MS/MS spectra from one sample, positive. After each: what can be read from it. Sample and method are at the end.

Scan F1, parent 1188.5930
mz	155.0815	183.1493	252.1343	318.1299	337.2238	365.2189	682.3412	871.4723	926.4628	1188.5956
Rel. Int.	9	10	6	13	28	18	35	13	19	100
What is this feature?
Likely formula C58H81N11O16 ([M+H]+, ion C58H82N11O16+). (p = 0.78). Retention 6.6 min.
Peak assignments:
- m/z 155.0815 C7H11N2O2+
- m/z 183.1493 C10H19N2O+
- m/z 252.1343 C12H18N3O3+
- m/z 337.2238 C17H29N4O3+
- m/z 1188.5956 C58H82N11O16+ (precursor)

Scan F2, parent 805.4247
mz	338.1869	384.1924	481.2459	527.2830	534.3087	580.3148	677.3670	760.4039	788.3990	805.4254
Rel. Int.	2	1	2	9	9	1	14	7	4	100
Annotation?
Tentative composition C36H62N8NaO9S+. This ion alone may not settle the call. (p = 0.72). Retention 6.6 min.
Peak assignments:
- m/z 760.4039 C35H59N7NaO8S+ (loss of CH3NO)
- m/z 788.3990 C36H59N7NaO9S+ (loss of NH3)
- m/z 805.4254 C36H62N8NaO9S+ (precursor)

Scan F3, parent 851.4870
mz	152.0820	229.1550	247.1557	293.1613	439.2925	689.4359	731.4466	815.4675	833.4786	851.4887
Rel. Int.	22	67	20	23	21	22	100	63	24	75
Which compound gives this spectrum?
Low-mass fragments fit 152.0820 C7H10N3O+. Retention 6.6 min.

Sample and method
Acquired on: Orbitrap Fusion Lumos
Preparation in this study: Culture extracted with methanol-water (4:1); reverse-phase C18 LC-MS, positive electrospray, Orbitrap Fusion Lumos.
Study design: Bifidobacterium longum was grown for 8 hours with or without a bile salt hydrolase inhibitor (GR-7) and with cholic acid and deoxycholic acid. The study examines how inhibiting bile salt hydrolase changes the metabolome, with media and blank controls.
This injection: run type: pooled QC; method: C18 reverse phase, positive ESI, Orbitrap Fusion Lumos
Study: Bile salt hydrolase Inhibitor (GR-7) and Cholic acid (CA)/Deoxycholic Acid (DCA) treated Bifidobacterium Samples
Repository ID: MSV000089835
